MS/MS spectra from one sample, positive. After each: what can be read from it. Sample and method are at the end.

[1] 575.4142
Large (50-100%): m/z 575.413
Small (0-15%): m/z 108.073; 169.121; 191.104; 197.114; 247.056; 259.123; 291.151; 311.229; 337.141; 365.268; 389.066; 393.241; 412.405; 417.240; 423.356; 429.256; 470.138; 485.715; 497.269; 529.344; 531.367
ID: Ion formula C29H60NaO9+; adduct and structure open. Another ion of the same compound would help confirm this. Retention time: 6.8 min.

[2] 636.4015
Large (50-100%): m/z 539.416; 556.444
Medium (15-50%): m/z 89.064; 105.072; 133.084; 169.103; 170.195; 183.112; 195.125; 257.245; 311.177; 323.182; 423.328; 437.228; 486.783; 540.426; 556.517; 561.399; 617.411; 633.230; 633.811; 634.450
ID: Tentative composition C28H62NO12S+. This scan alone may not settle the call. Retention time: 6.4 min.

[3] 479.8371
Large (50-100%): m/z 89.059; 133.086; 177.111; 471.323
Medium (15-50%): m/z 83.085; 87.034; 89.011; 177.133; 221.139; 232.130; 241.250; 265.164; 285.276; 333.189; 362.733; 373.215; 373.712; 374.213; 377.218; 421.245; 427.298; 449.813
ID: Low-mass fragments fit 89.059 C4H9O2+, 83.085 C6H11+. Retention time: 7.1 min.

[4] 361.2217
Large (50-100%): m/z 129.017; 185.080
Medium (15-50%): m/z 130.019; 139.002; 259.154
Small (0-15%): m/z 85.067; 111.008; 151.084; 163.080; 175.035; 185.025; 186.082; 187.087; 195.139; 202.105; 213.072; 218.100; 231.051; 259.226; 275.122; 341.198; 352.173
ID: [M+H]+ of C18H32O7; best candidate, uncertain: Tributyl citrate, CCCCOC(=O)CC(O)(CC(=O)OCCCC)C(=O)OCCCC. Retention time: 6.3 min.
Peak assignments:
  111.008 = C5H3O3+
  129.017 = C5H5O4+
  185.080 = C9H13O4+
  195.139 = C12H19O2+
  259.154 = C13H23O5+
  259.226 = C15H31O3+
Ranked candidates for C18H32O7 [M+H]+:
  0.56 Tributyl citrate, CCCCOC(=O)CC(O)(CC(=O)OCCCC)C(=O)OCCCC
  0.25 CCCCOC(=O)CC(O)(CC(=O)OCC(C)C)C(=O)OCCCC
  0.06 tris(2-methylpropyl) 2-hydroxypropane-1,2,3-tricarboxylate, CC(C)COC(=O)CC(O)(CC(=O)OCC(C)C)C(=O)OCC(C)C
  0.04 CCCCOC(=O)CC(O)(CC(=O)OCC(C)C)C(=O)OCC(C)C
  0.09 none of these

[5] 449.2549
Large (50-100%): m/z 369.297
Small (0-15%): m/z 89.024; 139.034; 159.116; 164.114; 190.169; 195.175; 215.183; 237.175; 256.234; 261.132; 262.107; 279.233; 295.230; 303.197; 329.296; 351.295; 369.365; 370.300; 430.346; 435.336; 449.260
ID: Tentative composition C20H42NaO7S+. Retention time: 7.0 min.
Peak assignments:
  89.024 = C3H5O3+
  195.175 = C13H23O+
  215.183 = C13H27S+
  261.132 = C10H22NaO6+
  279.233 = C18H31O2+
  295.230 = C18H31O3+
  303.197 = C16H31O3S+
  369.297 = C20H42NaO4+ (loss of SO3)
  449.260 = precursor
Ranked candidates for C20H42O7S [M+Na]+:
  0.44 2-[2-(2-tetradecoxyethoxy)ethoxy]ethyl hydrogen sulfate, CCCCCCCCCCCCCCOCCOCCOCCOS(=O)(=O)O
  0.56 none of these

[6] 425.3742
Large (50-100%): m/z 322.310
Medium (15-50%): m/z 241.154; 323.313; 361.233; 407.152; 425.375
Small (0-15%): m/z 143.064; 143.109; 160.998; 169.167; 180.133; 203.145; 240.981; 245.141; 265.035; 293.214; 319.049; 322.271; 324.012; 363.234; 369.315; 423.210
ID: Tentative composition C25H49N2O3+. This scan alone may not settle the call. Some main peaks are unassigned, so the spectrum may be mixed. Retention time: 6.0 min.

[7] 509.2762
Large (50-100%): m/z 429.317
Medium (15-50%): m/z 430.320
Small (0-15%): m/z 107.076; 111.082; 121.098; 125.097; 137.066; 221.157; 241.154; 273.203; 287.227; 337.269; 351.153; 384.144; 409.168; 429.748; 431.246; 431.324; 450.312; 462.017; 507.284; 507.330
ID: [M+Na]+ of C22H46O9S; a weak lead is C12-alkyl-5-ethoxy-sulfate, CCCCCCCCCCCCOCCOCCOCCOCCOCCOS(=O)(=O)O or something close to it. Class: Organic sulfuric acids and derivatives. Another ion of the same compound would help confirm this. Retention time: 6.3 min.
Peak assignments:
  111.082 = C7H11O+
  125.097 = C8H13O+
  221.157 = C11H25O2S+
  273.203 = C15H29O4+
  429.317 = C22H46NaO6+ (loss of SO3)

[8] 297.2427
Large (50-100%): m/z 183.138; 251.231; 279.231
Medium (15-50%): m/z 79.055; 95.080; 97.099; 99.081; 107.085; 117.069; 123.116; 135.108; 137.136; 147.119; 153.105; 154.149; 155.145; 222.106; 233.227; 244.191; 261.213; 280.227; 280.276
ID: Tentative composition C18H33O3+. Some main peaks are unassigned, so the spectrum may be mixed. Retention time: 6.4 min.

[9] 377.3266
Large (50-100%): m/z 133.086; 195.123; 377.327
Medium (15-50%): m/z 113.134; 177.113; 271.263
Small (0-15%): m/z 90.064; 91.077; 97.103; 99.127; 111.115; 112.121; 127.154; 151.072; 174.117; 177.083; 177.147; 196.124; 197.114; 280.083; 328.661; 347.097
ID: Ion C21H45O5+, likely [M+H]+ of C21H44O5; structure open. Retention time: 7.0 min.
Peak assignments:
  91.077 = C4H11O2+
  97.103 = C7H13+
  111.115 = C8H15+
  113.134 = C8H17+
  177.147 = C9H21O3+
  195.123 = C8H19O5+
  271.263 = C17H35O2+
  377.327 = precursor
Ranked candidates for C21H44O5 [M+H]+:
  0.29 2-[2-[2-(2-tridecoxyethoxy)ethoxy]ethoxy]ethanol, CCCCCCCCCCCCCOCCOCCOCCOCCO
  0.07 2-[2-[2-(2-tridecan-6-yloxyethoxy)ethoxy]ethoxy]ethanol, CCCCCCCC(CCCCC)OCCOCCOCCOCCO
  0.07 1-[2-[2-[2-(2-pentoxyethoxy)ethoxy]ethoxy]ethoxy]octane, CCCCCCCCOCCOCCOCCOCCOCCCCC
  0.06 1-[2-[2-[2-(2-hexoxyethoxy)ethoxy]ethoxy]ethoxy]heptane, CCCCCCCOCCOCCOCCOCCOCCCCCC
  0.05 2-[2-[2-(2-tridecan-5-yloxyethoxy)ethoxy]ethoxy]ethanol, CCCCCCCCC(CCCC)OCCOCCOCCOCCO
  0.46 none of these

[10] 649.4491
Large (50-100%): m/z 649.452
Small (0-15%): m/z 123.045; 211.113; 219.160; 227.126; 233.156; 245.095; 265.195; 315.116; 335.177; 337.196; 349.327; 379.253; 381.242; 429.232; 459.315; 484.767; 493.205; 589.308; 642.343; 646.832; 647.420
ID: Tentative composition C32H66NaO11+. Another ion of the same compound would help confirm this. Retention time: 6.5 min.

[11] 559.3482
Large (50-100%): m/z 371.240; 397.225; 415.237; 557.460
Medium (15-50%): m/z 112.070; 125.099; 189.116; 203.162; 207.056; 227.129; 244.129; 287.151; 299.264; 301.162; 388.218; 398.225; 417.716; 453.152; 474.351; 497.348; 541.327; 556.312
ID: Tentative composition C29H51O10+. This scan alone may not settle the call. Some main peaks are unassigned, so the spectrum may be mixed. Retention time: 6.3 min.

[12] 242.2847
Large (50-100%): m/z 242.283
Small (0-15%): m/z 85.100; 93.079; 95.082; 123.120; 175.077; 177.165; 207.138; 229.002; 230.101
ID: Tentative composition C16H36N+. Retention time: 6.0 min.

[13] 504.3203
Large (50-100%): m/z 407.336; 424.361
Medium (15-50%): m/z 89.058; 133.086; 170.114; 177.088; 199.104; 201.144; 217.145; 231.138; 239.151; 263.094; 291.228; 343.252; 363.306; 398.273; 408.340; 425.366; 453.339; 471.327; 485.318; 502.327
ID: Tentative composition C22H50NO9S+. This scan alone may not settle the call. Retention time: 6.2 min.

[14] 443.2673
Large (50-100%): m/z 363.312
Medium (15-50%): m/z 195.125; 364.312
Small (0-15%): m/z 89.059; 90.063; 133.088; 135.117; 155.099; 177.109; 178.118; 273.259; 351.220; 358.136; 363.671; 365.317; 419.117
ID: Likely CCCCCCCCCCCCOCCOCCOCCOCCOS(=O)(=O)O or a close isomer (C20H42O8S, [M+H]+). Class: Organic sulfuric acids and derivatives. Retention time: 6.2 min.
Peak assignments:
  89.059 = C4H9O2+
  133.088 = C6H13O3+
  195.125 = C8H19O5+
  363.312 = C20H43O5+ (loss of SO3)
Ranked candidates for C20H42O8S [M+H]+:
  0.72 CCCCCCCCCCCCOCCOCCOCCOCCOS(=O)(=O)O
  0.28 none of these

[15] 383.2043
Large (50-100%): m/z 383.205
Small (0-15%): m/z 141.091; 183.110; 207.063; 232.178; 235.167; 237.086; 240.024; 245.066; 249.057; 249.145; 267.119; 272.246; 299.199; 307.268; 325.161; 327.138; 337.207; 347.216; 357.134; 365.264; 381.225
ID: [M+Na]+ of C18H32O7; best candidate, uncertain: Tributyl citrate, CCCCOC(=O)CC(O)(CC(=O)OCCCC)C(=O)OCCCC. Retention time: 6.3 min.

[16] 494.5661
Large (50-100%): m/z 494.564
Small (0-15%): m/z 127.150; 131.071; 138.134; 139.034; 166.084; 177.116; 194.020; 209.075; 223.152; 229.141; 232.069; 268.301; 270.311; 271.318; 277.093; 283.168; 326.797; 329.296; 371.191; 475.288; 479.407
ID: Tentative composition C34H72N+. This scan alone may not settle the call. Retention time: 7.5 min.

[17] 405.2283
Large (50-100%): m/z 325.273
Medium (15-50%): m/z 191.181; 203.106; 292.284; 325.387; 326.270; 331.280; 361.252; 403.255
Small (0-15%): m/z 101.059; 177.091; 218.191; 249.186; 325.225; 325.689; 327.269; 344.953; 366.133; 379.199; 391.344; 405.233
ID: Tentative composition C18H38NaO6S+. This scan alone may not settle the call. Retention time: 6.9 min.

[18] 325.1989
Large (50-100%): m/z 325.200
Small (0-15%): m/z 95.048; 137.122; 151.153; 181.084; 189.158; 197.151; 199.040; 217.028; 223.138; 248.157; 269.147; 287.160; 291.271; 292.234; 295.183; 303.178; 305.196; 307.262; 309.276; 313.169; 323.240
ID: Ion formula C16H30NaO5+; adduct and structure open. Another ion of the same compound would help confirm this. Retention time: 6.7 min.

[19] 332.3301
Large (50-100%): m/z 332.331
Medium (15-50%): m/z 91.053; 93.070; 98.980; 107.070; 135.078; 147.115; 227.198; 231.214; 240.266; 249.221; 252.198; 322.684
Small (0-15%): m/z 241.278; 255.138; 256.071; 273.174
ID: Tentative composition C23H42N+. Retention time: 6.3 min.

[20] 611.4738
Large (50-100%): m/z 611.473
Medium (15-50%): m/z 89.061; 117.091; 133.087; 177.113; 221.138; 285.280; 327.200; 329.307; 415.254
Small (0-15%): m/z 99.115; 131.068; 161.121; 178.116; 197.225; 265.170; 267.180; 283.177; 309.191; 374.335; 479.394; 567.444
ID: [M+H]+ of C32H66O10; a weak lead is CCCCCCCCCCCCCCOCCOCCOCCOCCOCCOCCOCCOCCOCCO or something close to it. Class: Organooxygen compounds. Retention time: 7.3 min.
Peak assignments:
  89.061 = C4H9O2+
  117.091 = C6H13O2+
  133.087 = C6H13O3+
  177.113 = C8H17O4+
  197.225 = C14H29+
  221.138 = C10H21O5+
  267.180 = C12H27O6+
  283.177 = C12H27O7+
  285.280 = C18H37O2+
  309.191 = C14H29O7+
  327.200 = C14H31O8+
  329.307 = C20H41O3+
  415.254 = C18H39O10+
  479.394 = C26H55O7+
  567.444 = C30H63O9+ (loss of C2H4O)
  611.473 = precursor
Ranked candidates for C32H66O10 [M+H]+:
  0.70 CCCCCCCCCCCCCCOCCOCCOCCOCCOCCOCCOCCOCCOCCO
  0.30 none of these

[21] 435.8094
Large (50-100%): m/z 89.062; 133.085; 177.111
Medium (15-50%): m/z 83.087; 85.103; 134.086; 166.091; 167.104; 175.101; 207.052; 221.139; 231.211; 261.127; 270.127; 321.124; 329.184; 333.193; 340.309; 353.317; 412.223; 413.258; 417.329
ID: Low-mass fragments fit 85.103 C6H13+, 83.087 C6H11+. Retention time: 7.2 min.

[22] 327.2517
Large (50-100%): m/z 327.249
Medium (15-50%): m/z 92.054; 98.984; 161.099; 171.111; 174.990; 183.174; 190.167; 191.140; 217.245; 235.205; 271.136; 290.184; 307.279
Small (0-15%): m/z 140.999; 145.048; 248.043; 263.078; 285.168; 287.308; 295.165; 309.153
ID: Tentative composition C19H35O4+. This scan alone may not settle the call. Some main peaks are unassigned, so the spectrum may be mixed. Retention time: 6.3 min.

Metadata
Organism: Homo sapiens
Acquired on: maXis
Material: skin swab, lower back
Clinical group: healthy
Method: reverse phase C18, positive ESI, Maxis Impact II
Time: Week 8
Data set: Lululemon clothes study
MassIVE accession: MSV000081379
